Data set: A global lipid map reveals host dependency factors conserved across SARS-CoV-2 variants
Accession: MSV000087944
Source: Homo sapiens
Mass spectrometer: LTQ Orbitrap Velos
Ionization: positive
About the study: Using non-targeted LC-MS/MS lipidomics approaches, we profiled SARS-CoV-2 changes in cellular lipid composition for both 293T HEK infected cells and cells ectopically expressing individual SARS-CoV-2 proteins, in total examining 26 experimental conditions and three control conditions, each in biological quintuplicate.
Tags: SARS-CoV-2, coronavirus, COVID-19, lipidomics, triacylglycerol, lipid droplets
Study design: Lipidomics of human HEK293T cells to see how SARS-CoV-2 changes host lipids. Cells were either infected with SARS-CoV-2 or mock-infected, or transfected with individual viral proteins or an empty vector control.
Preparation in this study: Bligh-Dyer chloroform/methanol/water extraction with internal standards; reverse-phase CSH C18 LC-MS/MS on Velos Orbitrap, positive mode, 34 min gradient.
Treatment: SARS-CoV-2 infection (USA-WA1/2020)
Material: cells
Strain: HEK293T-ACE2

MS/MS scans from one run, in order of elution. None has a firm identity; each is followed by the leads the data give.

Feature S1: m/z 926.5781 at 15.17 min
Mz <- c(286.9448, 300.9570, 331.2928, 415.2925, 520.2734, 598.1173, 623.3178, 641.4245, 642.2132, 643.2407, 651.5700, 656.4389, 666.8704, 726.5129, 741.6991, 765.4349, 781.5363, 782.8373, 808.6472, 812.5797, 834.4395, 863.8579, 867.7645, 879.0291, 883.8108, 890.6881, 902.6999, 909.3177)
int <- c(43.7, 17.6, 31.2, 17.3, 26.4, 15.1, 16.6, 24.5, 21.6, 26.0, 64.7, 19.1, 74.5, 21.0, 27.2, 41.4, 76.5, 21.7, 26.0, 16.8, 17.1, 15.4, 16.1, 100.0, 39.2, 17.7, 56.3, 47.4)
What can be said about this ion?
Tentative composition C49H85NO13P+. Much of the strong signal is not assigned to this ion.

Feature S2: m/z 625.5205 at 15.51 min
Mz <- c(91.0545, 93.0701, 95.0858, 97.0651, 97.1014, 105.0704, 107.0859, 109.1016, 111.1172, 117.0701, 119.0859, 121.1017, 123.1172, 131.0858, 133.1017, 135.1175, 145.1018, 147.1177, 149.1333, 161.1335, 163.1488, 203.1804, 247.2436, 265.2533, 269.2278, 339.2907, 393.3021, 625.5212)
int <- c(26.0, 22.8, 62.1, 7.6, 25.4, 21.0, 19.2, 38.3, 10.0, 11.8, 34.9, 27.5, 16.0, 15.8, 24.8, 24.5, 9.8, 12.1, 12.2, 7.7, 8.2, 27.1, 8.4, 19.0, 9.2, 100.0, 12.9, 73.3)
label <- c("C7H7+", "C7H9+", "C7H11+", "C6H9O+", "C7H13+", "C8H9+", "C8H11+", "C8H13+", "C8H15+", "C9H9+", "C9H11+", "C9H13+", "C9H15+", "C10H11+", "C10H13+", "C10H15+", "C11H13+", "C11H15+", "C11H17+", "C12H17+", "C12H19+", "C15H23+", "C18H31+", "C18H33O+", "C20H29+", "C21H39O3+", "C24H41O4+", "C41H69O4+ (precursor)")
What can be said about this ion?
Tentative composition C41H69O4+.

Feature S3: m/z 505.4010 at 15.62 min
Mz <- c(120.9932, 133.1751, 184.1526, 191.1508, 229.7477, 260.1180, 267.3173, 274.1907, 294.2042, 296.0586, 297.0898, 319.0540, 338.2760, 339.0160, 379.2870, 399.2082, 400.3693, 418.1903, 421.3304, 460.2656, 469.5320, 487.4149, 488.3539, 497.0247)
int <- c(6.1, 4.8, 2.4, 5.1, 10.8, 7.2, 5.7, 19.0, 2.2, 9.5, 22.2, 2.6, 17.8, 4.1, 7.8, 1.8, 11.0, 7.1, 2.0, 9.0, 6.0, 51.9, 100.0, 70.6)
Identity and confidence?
Tentative composition C30H53N2O4+. A better scan would help confirm this. Much of the strong signal is not assigned to this ion.

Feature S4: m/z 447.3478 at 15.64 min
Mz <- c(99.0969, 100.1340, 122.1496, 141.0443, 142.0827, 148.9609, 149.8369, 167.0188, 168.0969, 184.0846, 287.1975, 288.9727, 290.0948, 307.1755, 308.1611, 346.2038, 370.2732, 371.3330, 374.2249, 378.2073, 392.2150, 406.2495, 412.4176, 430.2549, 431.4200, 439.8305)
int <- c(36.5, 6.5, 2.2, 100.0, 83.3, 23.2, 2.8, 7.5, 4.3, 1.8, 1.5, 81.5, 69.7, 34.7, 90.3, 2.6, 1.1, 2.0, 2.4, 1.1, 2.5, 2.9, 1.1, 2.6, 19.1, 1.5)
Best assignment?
Tentative composition C28H47O4+. A better scan would help confirm this. Much of the strong signal is not assigned to this ion.

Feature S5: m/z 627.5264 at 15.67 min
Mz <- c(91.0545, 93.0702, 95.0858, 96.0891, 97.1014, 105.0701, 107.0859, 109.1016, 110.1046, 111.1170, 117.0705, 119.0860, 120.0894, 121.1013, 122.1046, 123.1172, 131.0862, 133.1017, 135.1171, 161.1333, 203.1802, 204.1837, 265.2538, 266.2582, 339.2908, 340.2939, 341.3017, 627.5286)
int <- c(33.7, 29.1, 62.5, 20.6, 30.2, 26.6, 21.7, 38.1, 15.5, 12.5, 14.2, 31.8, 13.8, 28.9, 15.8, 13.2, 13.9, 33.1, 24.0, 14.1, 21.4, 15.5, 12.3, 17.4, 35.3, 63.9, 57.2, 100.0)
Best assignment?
Fragments with one fitting formula: 161.1333 C12H17+, 135.1171 C10H15+, 133.1017 C10H13+, 131.0862 C10H11+, 123.1172 C9H15+, 121.1013 C9H13+, 119.0860 C9H11+, 117.0705 C9H9+, 111.1170 C8H15+, 109.1016 C8H13+, 107.0859 C8H11+, 105.0701 C8H9+, 97.1014 C7H13+, 95.0858 C7H11+, 93.0702 C7H9+, 91.0545 C7H7+. Often a marker: 91.0545 (benzyl or tropylium); isomers are possible. Formula: undetermined. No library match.

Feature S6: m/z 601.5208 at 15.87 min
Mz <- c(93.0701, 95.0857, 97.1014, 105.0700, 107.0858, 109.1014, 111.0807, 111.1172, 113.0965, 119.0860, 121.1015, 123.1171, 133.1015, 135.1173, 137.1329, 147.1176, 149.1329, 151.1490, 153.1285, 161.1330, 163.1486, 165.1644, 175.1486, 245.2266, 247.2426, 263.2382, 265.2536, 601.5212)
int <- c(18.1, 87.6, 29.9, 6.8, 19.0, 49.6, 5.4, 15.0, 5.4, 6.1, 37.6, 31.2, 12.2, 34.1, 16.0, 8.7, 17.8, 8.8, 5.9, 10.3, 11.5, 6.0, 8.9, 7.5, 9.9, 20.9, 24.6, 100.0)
label <- c("C7H9+", "C7H11+", "C7H13+", "C8H9+", "C8H11+", "C8H13+", "C7H11O+", "C8H15+", "C7H13O+", "C9H11+", "C9H13+", "C9H15+", "C10H13+", "C10H15+", "C10H17+", "C11H15+", "C11H17+", "C11H19+", "C10H17O+", "C12H17+", "C12H19+", "C12H21+", "C13H19+", "C18H29+", "C18H31+", "C18H31O+", "C18H33O+", "C39H69O4+ (precursor)")
Which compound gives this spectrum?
Likely formula C39H70O5 ([M+H-H2O]+, ion C39H69O4+).

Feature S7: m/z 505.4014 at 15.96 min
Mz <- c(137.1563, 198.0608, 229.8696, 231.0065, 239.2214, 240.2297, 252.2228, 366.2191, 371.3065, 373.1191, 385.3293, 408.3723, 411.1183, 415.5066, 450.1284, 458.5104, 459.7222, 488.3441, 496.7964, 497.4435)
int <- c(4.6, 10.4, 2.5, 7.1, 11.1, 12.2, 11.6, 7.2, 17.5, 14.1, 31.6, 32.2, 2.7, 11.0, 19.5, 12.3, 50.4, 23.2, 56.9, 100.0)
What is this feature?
Tentative composition C30H53N2O4+. A better scan would help confirm this. Much of the strong signal is not assigned to this ion.

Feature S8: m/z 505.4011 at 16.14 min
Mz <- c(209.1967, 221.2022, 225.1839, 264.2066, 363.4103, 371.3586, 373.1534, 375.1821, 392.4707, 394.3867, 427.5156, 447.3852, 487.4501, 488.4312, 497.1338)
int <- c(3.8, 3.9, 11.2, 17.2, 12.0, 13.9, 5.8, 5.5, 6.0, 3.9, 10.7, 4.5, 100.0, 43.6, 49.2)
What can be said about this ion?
Tentative composition C30H53N2O4+. A better scan would help confirm this. Much of the strong signal is not assigned to this ion.

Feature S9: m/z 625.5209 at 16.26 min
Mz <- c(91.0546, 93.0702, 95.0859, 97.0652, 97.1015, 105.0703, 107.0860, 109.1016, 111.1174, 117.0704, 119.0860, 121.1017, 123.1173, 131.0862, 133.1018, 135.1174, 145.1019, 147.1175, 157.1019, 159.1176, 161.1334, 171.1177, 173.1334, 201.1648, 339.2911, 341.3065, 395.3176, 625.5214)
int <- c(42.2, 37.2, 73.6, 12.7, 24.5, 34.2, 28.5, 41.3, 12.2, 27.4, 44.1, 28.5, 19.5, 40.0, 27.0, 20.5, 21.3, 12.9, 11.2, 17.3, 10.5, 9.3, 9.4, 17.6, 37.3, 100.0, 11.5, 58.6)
label <- c("C7H7+", "C7H9+", "C7H11+", "C6H9O+", "C7H13+", "C8H9+", "C8H11+", "C8H13+", "C8H15+", "C9H9+", "C9H11+", "C9H13+", "C9H15+", "C10H11+", "C10H13+", "C10H15+", "C11H13+", "C11H15+", "C12H13+", "C12H15+", "C12H17+", "C13H15+", "C13H17+", "C15H21+", "C21H39O3+", "C21H41O3+", "C24H43O4+", "C41H69O4+ (precursor)")
Which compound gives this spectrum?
Tentative composition C41H69O4+.

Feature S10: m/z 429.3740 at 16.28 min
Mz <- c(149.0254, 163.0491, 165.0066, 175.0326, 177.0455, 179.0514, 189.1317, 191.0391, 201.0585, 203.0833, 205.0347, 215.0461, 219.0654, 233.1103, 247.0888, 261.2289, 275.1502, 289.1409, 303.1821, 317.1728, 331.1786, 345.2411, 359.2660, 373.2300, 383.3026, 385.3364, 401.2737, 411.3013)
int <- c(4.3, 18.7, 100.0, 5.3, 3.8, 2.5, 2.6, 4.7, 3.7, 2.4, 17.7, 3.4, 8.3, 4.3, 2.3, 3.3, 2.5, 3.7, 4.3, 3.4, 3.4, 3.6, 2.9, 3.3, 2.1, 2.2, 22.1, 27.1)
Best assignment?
The ion is C29H49O2+. A better scan would help confirm this. Much of the strong signal is not assigned to this ion.

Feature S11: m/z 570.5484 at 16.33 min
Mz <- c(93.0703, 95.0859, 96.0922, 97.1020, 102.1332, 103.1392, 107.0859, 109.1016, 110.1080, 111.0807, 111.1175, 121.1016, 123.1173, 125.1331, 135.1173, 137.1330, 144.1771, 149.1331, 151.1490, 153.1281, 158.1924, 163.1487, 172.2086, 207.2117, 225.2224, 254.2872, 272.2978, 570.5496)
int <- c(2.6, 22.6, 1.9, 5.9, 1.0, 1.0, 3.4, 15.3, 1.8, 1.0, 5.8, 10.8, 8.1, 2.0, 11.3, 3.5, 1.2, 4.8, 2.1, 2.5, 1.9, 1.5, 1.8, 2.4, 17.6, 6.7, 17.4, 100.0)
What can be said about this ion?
Fragments with one fitting formula: 163.1487 C12H19+, 153.1281 C10H17O+, 151.1490 C11H19+, 149.1331 C11H17+, 137.1330 C10H17+, 135.1173 C10H15+, 125.1331 C9H17+, 123.1173 C9H15+, 121.1016 C9H13+, 111.1175 C8H15+, 109.1016 C8H13+, 107.0859 C8H11+, 97.1020 C7H13+, 95.0859 C7H11+, 93.0703 C7H9+. Formula: undetermined. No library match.

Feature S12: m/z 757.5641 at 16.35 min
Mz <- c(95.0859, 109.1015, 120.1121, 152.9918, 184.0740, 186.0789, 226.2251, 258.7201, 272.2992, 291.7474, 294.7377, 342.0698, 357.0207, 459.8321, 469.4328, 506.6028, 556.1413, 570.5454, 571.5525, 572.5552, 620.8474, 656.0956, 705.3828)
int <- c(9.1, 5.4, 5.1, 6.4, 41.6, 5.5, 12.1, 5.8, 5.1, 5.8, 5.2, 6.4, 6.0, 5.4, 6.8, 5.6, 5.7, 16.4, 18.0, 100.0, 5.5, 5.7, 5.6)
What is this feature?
Fragments with one fitting formula: 109.1015 C8H13+, 95.0859 C7H11+. Formula: undetermined. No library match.

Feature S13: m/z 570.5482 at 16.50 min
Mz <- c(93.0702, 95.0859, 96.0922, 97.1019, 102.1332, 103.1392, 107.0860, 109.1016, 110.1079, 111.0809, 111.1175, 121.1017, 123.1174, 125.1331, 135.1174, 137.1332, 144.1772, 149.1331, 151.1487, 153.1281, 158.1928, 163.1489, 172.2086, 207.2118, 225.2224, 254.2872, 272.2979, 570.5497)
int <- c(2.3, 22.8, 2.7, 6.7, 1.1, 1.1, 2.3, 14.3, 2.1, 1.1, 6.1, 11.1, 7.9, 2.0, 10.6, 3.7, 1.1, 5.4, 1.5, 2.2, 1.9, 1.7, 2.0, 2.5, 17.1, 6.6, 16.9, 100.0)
label <- c("C7H9+", "C7H11+", NA, "C7H13+", NA, NA, "C8H11+", "C8H13+", NA, "C7H11O+", "C8H15+", "C9H13+", "C9H15+", "C9H17+", "C10H15+", "C10H17+", NA, "C11H17+", "C11H19+", "C10H17O+", NA, "C12H19+", NA, "C15H27+", "C15H29O+", NA, NA, "C35H72NO4+ (precursor)")
Annotation?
Tentative composition C35H72NO4+. A better scan would help confirm this.

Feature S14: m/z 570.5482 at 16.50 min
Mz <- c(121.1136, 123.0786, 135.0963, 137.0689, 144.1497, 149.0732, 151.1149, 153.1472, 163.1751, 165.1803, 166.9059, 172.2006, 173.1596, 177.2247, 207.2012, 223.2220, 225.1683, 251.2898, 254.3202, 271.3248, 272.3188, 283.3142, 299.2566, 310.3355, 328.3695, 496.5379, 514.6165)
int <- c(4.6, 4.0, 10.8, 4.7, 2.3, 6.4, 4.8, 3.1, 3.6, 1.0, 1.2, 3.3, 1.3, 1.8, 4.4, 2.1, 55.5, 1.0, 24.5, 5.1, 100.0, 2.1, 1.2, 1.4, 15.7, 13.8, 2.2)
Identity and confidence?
Tentative composition C35H72NO4+. A better scan would help confirm this. Much of the strong signal is not assigned to this ion.

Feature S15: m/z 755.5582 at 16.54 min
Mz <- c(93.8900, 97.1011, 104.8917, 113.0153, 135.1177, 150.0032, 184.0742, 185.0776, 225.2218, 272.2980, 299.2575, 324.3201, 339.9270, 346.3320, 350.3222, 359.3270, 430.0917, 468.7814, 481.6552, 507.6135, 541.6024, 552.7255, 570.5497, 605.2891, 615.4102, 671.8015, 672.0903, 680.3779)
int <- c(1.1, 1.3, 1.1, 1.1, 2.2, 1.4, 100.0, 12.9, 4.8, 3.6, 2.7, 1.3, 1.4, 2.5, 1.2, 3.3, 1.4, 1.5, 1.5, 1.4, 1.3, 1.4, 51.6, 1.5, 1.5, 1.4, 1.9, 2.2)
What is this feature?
Formula candidates: C45H75N2O7+ 0.09. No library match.

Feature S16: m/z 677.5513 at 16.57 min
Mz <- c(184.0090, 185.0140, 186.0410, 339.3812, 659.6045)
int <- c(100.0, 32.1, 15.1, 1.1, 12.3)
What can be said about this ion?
Reads as inorganic or metal-containing ion. A better scan would help confirm this.

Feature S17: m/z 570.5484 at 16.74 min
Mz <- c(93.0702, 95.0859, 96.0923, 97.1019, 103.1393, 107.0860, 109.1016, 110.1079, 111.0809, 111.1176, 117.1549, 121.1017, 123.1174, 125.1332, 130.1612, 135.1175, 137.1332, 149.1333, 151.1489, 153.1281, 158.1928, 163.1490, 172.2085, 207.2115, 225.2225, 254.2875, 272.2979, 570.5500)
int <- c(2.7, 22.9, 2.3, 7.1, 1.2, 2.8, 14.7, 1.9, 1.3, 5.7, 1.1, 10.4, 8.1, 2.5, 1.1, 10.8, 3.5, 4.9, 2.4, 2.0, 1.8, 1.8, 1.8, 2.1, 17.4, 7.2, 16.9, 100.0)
label <- c("C7H9+", "C7H11+", NA, "C7H13+", NA, "C8H11+", "C8H13+", NA, "C7H11O+", "C8H15+", NA, "C9H13+", "C9H15+", "C9H17+", NA, "C10H15+", "C10H17+", "C11H17+", "C11H19+", "C10H17O+", NA, "C12H19+", NA, "C15H27+", "C15H29O+", NA, NA, "C35H72NO4+ (precursor)")
What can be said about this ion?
Tentative composition C35H72NO4+. A better scan would help confirm this.

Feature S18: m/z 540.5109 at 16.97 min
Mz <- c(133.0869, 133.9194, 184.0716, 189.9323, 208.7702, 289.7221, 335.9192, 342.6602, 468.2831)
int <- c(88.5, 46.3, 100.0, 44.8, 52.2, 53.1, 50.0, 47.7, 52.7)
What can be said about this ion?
Reads as inorganic or metal-containing ion.

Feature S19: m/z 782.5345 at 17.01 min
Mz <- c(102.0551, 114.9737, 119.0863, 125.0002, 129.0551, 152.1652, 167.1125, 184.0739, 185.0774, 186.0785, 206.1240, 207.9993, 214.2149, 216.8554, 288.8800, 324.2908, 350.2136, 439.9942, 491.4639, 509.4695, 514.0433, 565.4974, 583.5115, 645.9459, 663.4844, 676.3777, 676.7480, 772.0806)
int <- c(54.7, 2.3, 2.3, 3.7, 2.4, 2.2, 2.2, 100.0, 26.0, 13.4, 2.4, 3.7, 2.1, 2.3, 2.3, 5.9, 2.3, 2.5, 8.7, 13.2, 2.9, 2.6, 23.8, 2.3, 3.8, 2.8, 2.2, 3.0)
label <- c("C4H8NO2+", NA, NA, NA, NA, NA, NA, "C5H15NO4P+", NA, NA, NA, NA, NA, NA, NA, "C20H38NO2+", NA, NA, "C36H59+", NA, NA, NA, "C39H67O3+", NA, NA, NA, NA, NA)
Annotation?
Tentative composition C43H77NO9P+.
